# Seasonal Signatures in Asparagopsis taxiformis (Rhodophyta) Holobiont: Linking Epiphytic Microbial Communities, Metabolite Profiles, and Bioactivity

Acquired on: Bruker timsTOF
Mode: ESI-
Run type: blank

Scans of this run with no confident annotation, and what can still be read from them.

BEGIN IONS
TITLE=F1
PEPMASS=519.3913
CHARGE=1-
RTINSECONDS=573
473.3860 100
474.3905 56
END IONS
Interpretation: Best ion formula, uncertain: C28H55O8-. Confidence 0.72.
Assigned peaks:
- m/z 473.3860 C27H53O6- loss of CH2O2

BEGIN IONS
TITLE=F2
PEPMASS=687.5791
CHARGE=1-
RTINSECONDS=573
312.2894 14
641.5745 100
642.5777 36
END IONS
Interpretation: Best ion formula, uncertain: C40H79O8-. This scan alone may not settle the call. Confidence 0.85.
Assigned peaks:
- m/z 641.5745 C39H77O6- loss of CH2O2

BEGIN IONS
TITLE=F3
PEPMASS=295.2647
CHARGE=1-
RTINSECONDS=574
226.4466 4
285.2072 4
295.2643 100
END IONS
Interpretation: The ion is C19H35O2-. This scan alone may not settle the call.

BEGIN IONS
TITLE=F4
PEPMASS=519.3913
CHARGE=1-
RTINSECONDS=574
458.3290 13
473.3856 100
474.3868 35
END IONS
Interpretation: The ion is C28H55O8-. This scan alone may not settle the call. Confidence 0.95.
Assigned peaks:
- m/z 473.3856 C27H53O6- loss of CH2O2

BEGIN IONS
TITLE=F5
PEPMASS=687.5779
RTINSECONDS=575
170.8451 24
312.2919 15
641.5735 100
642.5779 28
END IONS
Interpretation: Best ion formula, uncertain: C40H79O8-. Confidence 0.68.
Assigned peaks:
- m/z 641.5735 C39H77O6- loss of CH2O2

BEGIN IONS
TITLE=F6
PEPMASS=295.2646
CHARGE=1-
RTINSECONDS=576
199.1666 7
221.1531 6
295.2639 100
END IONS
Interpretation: Best ion formula, uncertain: C19H35O2-. This scan alone may not settle the call.

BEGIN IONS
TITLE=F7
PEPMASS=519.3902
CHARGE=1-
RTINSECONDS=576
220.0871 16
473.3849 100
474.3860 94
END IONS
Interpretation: Best ion formula, uncertain: C28H55O8-. Some main peaks are unassigned, so the spectrum may be mixed.

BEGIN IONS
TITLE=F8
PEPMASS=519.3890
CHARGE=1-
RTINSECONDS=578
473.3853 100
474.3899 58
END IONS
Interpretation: Best ion formula, uncertain: C28H55O8-. Confidence 0.72.
Assigned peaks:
- m/z 473.3853 C27H53O6- loss of CH2O2

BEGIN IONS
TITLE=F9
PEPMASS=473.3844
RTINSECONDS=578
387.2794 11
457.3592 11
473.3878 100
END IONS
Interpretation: Best ion formula, uncertain: C27H53O6-. Another ion of the same compound would help confirm this.

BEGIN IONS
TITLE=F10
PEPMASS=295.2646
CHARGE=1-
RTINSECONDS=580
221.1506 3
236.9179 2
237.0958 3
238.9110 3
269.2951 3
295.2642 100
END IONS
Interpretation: The ion is C19H35O2-.

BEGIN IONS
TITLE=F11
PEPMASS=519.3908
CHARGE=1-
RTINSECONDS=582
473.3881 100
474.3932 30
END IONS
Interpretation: The ion is C28H55O8-. This scan alone may not settle the call.

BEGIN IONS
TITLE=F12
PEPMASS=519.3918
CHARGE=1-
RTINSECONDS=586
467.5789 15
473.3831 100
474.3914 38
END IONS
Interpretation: Best ion formula, uncertain: C28H55O8-. Confidence 0.72.
Assigned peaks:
- m/z 473.3831 C27H53O6- loss of CH2O2

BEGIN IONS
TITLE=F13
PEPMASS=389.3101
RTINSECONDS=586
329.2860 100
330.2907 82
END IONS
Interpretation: Best ion formula, uncertain: C22H45O3S-. Another ion of the same compound would help confirm this.

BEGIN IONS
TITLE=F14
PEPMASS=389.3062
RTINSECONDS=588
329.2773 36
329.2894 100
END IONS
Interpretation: The ion is C25H41O3-. This scan alone may not settle the call. Some main peaks are unassigned, so the spectrum may be mixed.

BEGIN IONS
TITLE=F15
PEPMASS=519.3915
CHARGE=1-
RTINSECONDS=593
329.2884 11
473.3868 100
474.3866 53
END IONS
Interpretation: The ion is C28H55O8-. This scan alone may not settle the call. Confidence 0.91.
Assigned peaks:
- m/z 473.3868 C27H53O6- loss of CH2O2

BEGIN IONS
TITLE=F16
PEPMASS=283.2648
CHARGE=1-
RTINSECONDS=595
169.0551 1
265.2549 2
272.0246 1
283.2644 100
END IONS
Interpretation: C18H35O2-; most likely C18H36O2 as [M-H]-. No structure assigned. Class: Fatty Acyls. Confidence 0.71.
Structure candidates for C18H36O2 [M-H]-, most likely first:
- stearic acid, CCCCCCCCCCCCCCCCCC(=O)O, p=0.30
- 7,8-dimethylhexadecanoic acid, CCCCCCCCC(C)C(C)CCCCCC(=O)O, p=0.04
- 14,15-dimethylhexadecanoic acid, CC(C)C(C)CCCCCCCCCCCCC(=O)O, p=0.03
- not listed, p=0.63
Assigned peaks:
- m/z 265.2549 C18H33O- loss of H2O
- m/z 283.2644 precursor

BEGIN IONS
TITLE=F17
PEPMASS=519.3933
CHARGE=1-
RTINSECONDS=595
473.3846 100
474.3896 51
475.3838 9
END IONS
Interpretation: Best ion formula, uncertain: C28H55O8-. This scan alone may not settle the call. Confidence 0.87.
Assigned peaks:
- m/z 473.3846 C27H53O6- loss of CH2O2

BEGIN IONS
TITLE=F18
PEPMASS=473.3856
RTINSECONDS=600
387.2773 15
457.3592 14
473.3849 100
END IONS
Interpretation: Best ion formula, uncertain: C27H53O6-. Another ion of the same compound would help confirm this.

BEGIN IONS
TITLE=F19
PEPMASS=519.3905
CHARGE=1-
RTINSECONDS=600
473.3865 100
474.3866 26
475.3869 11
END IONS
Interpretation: Best ion formula, uncertain: C28H55O8-. Confidence 0.72.
Assigned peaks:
- m/z 473.3865 C27H53O6- loss of CH2O2

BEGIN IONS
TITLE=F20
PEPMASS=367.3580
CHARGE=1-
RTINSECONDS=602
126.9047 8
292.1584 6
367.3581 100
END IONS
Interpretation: The ion is C24H47O2-. This scan alone may not settle the call.

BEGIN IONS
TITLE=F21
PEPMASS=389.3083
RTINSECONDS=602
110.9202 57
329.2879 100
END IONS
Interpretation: The ion is C25H41O3-. This scan alone may not settle the call.

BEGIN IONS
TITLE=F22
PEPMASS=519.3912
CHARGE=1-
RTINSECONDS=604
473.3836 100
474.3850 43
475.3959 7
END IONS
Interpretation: Best ion formula, uncertain: C28H55O8-. Confidence 0.72.
Assigned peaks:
- m/z 473.3836 C27H53O6- loss of CH2O2
